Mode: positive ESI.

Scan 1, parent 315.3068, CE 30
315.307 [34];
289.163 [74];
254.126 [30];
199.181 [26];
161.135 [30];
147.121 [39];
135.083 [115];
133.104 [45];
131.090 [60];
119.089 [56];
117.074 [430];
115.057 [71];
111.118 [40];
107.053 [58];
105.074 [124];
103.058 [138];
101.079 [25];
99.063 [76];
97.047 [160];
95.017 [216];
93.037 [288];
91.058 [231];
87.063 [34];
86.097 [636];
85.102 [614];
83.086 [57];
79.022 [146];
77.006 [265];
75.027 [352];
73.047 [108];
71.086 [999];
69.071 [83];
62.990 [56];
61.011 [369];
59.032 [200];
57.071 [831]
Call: Fragments with one fitting formula: 86.097 C5H12N+, 85.102 C6H13+, 83.086 C6H11+, 71.086 C5H11+. Possible markers: 86.097 (leucine or isoleucine immonium). No formula scored well. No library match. Retention 7.4 min.

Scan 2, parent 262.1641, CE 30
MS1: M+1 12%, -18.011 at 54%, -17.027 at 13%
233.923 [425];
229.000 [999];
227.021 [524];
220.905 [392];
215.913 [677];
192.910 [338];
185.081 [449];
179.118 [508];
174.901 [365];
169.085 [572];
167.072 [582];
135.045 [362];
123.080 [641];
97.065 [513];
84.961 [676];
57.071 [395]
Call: The ion is C12H24NO5+. A better scan would help confirm this. Retention 7.4 min.

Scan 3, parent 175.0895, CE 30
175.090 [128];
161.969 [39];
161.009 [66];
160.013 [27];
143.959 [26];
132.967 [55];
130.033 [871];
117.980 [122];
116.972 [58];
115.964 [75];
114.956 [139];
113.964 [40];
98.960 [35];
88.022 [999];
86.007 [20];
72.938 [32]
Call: Ion C7H15N2OS+, likely [M+H]+ of C7H14N2OS; structure open. Retention 7.5 min.
Peaks: 88.022 C3H6NS+ loss of C4H9NO; 130.033 C5H8NOS+ loss of C2H7N; 175.090 C7H15N2OS+ precursor
Structure candidates for C7H14N2OS [M+H]+, most likely first: N,N-dimethylmorpholine-4-carbothioamide, CN(C)C(=S)N1CCOCC1 (0.37); none of these (0.63)

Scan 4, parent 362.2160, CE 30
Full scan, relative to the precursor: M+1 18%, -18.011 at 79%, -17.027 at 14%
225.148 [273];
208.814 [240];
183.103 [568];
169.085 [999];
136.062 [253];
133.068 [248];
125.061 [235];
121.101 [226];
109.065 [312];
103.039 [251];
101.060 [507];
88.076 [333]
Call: Ion formula probably C17H32NO7+. Retention 7.5 min.
Peaks: 101.060 C5H9O2+; 103.039 C4H7O3+; 109.065 C7H9O+; 121.101 C9H13+; 125.061 C7H9O2+; 183.103 C10H15O3+

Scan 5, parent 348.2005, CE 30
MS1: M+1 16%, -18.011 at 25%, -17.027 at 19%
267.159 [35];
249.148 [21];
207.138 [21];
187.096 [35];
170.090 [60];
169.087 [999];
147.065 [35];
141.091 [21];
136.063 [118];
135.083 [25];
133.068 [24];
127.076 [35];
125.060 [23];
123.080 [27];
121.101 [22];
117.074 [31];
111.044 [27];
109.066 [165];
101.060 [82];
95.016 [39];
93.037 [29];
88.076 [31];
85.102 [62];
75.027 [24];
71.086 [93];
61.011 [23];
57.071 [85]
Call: Ion formula probably C16H30NO7+. Retention 7.5 min.
Peaks: 57.071 C4H9+; 71.086 C5H11+; 85.102 C6H13+; 101.060 C5H9O2+; 109.066 C7H9O+; 169.087 C9H13O3+

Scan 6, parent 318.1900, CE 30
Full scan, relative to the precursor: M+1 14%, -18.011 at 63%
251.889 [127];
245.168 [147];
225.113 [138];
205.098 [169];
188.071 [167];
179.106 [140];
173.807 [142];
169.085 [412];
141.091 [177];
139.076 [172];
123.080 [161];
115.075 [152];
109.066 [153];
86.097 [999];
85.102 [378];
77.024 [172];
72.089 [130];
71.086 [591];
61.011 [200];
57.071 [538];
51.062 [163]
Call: Ion formula probably C15H28NO6+. A better scan would help confirm this. Retention 7.5 min.
Peaks: 57.071 C4H9+; 71.086 C5H11+; 77.024 C2H5O3+; 85.102 C6H13+; 86.097 C5H12N+; 109.066 C7H9O+; 115.075 C6H11O2+; 123.080 C8H11O+; 139.076 C8H11O2+; 141.091 C8H13O2+; 225.113 C12H17O4+ loss of C3H11NO2

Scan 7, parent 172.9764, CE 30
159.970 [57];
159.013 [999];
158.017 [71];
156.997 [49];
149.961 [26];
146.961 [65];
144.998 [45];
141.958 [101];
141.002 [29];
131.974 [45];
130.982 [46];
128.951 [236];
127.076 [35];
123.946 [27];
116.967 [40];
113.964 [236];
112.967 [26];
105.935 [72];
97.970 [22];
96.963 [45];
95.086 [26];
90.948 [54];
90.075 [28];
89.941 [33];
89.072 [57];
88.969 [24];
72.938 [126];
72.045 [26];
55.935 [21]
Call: Reads as inorganic or metal-containing ion. Retention 7.5 min.

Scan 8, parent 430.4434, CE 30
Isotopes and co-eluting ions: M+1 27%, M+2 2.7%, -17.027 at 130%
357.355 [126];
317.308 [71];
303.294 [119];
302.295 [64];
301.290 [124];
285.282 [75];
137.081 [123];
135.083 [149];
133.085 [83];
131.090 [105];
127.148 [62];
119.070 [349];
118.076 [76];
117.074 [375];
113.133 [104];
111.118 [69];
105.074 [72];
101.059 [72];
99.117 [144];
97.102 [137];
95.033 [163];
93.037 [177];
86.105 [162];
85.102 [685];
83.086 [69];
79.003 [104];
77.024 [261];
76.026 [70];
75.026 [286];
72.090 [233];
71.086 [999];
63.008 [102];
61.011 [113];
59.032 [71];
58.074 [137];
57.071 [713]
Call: Fragments with one fitting formula: 119.070 C5H11O3+, 113.133 C8H17+, 111.118 C8H15+, 99.117 C7H15+, 97.102 C7H13+, 85.102 C6H13+, 83.086 C6H11+, 77.024 C2H5O3+, 71.086 C5H11+. No formula scored well. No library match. Retention 7.5 min.

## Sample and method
Species: Homo sapiens
Acquired on: Agilent 6545 QTOF
Extract: 80% methanol
Material: breast cancer cells
Genotype: KDM2B knockdown (shKDM2B)
Strain: MDA-MB-231
Sample: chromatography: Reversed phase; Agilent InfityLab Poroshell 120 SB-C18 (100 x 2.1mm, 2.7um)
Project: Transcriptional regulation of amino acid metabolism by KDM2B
